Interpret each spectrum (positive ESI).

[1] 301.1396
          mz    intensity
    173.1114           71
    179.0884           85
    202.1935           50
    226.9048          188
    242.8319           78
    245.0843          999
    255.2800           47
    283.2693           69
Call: Best ion formula, uncertain: C16H22NaO4+. A better scan would help confirm this. RT 1979 s.

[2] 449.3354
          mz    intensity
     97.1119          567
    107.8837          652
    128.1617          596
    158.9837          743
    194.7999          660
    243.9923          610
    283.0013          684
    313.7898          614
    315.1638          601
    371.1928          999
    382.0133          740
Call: Best ion formula, uncertain: C26H45N2O4+. A better scan would help confirm this. RT 1981 s.

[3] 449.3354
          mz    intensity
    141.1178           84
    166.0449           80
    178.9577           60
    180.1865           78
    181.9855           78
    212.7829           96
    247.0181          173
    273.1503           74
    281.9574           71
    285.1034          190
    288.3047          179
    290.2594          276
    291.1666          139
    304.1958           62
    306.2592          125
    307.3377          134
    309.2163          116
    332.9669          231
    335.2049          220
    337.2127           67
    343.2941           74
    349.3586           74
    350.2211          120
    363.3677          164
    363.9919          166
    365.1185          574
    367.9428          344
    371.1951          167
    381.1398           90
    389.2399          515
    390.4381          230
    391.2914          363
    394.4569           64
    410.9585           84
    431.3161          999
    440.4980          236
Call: Ion formula C26H45N2O4+; adduct and structure open. A better scan would help confirm this. Much of the strong signal is not assigned to this ion. RT 1982 s.

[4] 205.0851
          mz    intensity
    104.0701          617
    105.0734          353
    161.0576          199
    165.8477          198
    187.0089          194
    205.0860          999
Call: Best ion formula, uncertain: C12H13O3+. A better scan would help confirm this. RT 1984 s.

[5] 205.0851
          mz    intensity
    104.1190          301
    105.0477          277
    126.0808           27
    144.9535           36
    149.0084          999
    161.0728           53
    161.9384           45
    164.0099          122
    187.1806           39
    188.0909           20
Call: Best ion formula, uncertain: C12H13O3+. A better scan would help confirm this. Much of the strong signal is not assigned to this ion. RT 1985 s.

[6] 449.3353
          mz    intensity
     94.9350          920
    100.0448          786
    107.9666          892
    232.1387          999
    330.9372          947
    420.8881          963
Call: Best ion formula, uncertain: C26H45N2O4+. A better scan would help confirm this. RT 1991 s.

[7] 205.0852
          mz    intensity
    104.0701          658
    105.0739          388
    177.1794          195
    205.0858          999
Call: Ion formula C12H13O3+; adduct and structure open. A better scan would help confirm this. RT 1994 s.

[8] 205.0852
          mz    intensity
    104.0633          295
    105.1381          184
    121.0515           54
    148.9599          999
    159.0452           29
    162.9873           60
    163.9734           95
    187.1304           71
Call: Ion formula C12H13O3+; adduct and structure open. A better scan would help confirm this. Much of the strong signal is not assigned to this ion. RT 1995 s.

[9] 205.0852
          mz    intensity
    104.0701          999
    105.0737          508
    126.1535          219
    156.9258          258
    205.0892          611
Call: Best ion formula, uncertain: C12H13O3+. A better scan would help confirm this. RT 2004 s.

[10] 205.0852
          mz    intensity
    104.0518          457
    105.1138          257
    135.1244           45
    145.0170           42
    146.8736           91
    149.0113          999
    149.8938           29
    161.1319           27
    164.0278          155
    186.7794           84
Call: Best ion formula, uncertain: C12H13O3+. A better scan would help confirm this. Much of the strong signal is not assigned to this ion. RT 2005 s.

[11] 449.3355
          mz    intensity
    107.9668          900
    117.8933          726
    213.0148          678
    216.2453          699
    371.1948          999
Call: Best ion formula, uncertain: C26H45N2O4+. A better scan would help confirm this. RT 2011 s.

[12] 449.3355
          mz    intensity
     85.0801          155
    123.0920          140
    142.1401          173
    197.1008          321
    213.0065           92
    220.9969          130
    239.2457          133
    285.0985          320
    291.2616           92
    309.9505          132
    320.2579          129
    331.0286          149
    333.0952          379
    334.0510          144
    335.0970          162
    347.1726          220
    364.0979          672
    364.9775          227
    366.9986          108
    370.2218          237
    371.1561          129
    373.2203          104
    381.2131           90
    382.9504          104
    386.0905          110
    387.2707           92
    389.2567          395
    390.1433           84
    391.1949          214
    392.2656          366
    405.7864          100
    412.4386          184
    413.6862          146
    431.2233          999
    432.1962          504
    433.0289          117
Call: Best ion formula, uncertain: C26H45N2O4+. A better scan would help confirm this. RT 2012 s.

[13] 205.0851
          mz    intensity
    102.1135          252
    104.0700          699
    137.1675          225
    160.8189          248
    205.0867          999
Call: Best ion formula, uncertain: C12H13O3+. A better scan would help confirm this. RT 2014 s.

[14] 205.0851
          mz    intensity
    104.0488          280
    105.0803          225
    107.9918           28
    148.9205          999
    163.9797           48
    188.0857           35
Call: Best ion formula, uncertain: C12H13O3+. A better scan would help confirm this. Much of the strong signal is not assigned to this ion. RT 2014 s.

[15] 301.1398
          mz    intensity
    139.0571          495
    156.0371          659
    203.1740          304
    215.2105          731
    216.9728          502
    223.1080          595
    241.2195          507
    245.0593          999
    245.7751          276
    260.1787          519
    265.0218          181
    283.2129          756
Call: Best ion formula, uncertain: C16H22NaO4+. A better scan would help confirm this. RT 2019 s.

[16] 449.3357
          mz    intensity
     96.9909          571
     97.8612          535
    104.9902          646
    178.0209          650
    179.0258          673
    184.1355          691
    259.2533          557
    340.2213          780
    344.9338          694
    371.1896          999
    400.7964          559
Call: Best ion formula, uncertain: C26H45N2O4+. A better scan would help confirm this. RT 2021 s.

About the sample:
Instrument: LTQ Velos ETD
Study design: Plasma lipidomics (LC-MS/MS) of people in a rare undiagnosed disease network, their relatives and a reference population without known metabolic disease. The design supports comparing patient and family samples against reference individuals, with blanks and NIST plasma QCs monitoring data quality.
Sample metadata: run type: pooled QC; method: LC-MS/MS lipidomics positive mode
Dataset: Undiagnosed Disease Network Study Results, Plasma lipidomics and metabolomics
